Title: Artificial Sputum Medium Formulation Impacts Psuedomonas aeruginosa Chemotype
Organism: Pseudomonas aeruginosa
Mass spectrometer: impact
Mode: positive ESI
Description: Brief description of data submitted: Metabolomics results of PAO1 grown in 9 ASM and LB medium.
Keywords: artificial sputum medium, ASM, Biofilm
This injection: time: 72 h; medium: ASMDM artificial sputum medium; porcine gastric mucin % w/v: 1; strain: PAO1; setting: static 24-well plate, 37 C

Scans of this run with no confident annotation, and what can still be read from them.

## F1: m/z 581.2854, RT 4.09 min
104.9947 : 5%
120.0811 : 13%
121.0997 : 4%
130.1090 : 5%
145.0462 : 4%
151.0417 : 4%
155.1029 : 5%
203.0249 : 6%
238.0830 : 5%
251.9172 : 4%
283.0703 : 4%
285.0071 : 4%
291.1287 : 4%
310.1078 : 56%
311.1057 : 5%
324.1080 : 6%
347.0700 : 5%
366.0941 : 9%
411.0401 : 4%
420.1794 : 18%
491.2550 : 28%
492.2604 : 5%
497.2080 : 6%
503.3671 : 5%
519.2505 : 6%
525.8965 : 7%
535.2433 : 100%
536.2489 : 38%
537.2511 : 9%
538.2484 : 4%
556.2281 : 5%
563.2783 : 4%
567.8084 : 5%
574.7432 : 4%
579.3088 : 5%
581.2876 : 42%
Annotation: Precursor loses C2H6O to 535.2433. By mass alone: 120.0811 C8H10N+.

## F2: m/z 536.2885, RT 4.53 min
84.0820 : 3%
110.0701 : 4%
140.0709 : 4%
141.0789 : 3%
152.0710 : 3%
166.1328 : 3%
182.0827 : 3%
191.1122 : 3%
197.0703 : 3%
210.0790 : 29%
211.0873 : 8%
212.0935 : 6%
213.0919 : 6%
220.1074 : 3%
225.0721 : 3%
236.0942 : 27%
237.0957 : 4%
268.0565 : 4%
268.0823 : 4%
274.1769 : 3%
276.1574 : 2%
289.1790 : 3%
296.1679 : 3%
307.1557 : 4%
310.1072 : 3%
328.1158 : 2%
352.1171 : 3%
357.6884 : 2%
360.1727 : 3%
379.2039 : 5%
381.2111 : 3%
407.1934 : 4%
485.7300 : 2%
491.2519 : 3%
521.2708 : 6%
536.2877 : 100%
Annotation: By mass alone: 152.0710 C8H10NO2+, 140.0709 C7H10NO2+.

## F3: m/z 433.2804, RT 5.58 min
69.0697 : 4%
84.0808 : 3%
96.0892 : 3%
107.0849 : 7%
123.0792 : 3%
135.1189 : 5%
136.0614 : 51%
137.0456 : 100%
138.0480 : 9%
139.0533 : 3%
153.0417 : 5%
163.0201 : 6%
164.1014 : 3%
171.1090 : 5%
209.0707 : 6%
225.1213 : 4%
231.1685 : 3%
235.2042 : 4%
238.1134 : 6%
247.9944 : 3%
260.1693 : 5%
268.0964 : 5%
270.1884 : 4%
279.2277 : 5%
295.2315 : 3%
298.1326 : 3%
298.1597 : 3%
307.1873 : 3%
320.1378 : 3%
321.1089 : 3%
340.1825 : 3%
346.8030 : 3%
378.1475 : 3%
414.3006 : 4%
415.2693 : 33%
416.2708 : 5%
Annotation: Precursor loses H2O to 415.2693. By mass alone: 107.0849 C8H11+.

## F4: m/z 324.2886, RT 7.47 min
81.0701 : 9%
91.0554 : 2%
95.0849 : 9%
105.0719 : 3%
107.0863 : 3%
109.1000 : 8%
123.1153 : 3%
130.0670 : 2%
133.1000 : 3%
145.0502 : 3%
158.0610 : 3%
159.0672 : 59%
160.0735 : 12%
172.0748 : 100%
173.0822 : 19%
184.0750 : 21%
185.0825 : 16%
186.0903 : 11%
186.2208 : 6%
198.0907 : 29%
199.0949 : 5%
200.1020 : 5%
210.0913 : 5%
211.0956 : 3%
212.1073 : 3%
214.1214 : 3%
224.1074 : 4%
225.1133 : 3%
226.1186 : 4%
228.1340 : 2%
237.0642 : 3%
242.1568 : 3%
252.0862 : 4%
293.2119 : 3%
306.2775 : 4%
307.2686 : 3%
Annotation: Composition C20H38NO2+; not identified further.

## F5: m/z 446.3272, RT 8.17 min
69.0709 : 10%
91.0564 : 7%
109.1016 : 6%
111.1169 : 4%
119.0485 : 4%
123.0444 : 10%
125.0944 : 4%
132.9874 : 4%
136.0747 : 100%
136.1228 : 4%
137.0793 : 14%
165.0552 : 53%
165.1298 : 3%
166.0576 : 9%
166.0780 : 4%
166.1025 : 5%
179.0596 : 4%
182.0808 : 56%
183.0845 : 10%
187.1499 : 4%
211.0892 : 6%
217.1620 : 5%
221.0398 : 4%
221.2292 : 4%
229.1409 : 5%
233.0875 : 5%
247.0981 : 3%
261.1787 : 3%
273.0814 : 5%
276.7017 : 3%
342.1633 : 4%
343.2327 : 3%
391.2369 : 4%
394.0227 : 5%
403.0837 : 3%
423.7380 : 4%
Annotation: By mass alone: 123.0444 C7H7O2+, 109.1016 C8H13+.

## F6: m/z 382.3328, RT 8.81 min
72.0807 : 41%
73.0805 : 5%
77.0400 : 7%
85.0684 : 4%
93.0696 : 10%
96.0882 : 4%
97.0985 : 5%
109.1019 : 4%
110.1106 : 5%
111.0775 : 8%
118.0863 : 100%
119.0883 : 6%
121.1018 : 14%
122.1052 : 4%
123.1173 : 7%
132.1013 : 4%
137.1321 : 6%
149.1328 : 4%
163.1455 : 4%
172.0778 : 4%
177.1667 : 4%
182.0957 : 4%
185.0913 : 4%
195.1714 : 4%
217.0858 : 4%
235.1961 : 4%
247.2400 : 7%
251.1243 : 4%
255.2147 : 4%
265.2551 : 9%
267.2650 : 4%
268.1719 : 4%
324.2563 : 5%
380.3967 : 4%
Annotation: Likely formula C23H43NO3 ([M+H]+, ion C23H44NO3+). Likely class: Carboxylic acids and derivatives.
Peak assignments: m/z 247.2400 C18H31+; m/z 137.1321 C10H17+; m/z 132.1013 C6H14NO2+; m/z 123.1173 C9H15+; m/z 121.1018 C9H13+; m/z 118.0863 C5H12NO2+; m/z 93.0696 C7H9+; m/z 72.0807 C4H10N+

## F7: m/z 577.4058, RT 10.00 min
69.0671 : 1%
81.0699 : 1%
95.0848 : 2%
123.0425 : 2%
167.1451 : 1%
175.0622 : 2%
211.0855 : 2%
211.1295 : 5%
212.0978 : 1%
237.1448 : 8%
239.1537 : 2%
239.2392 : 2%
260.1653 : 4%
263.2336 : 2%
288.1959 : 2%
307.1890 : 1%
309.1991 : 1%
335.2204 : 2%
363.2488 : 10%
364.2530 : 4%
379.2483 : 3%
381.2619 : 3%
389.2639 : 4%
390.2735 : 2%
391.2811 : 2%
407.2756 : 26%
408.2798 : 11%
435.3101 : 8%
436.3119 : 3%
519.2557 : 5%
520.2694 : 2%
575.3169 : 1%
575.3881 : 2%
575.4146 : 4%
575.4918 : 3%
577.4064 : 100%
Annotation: By mass alone: 95.0848 C7H11+, 81.0699 C6H9+.

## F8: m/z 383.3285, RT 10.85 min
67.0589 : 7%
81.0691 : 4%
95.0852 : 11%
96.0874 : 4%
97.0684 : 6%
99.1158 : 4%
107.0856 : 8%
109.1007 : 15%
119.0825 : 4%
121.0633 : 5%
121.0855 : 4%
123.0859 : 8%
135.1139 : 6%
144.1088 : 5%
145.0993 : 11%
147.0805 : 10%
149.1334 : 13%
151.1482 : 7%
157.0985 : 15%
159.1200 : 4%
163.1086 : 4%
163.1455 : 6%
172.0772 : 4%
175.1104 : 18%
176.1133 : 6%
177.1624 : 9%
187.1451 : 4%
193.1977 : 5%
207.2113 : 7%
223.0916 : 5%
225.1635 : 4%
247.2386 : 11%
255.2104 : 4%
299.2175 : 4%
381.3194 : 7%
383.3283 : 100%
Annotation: Composition C27H43O+; not identified further.

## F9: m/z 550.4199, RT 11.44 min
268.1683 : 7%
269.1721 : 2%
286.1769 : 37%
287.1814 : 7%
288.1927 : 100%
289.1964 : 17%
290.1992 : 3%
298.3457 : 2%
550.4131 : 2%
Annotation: Tentative formulas, best first: C31H56N3O5+ 0.12.
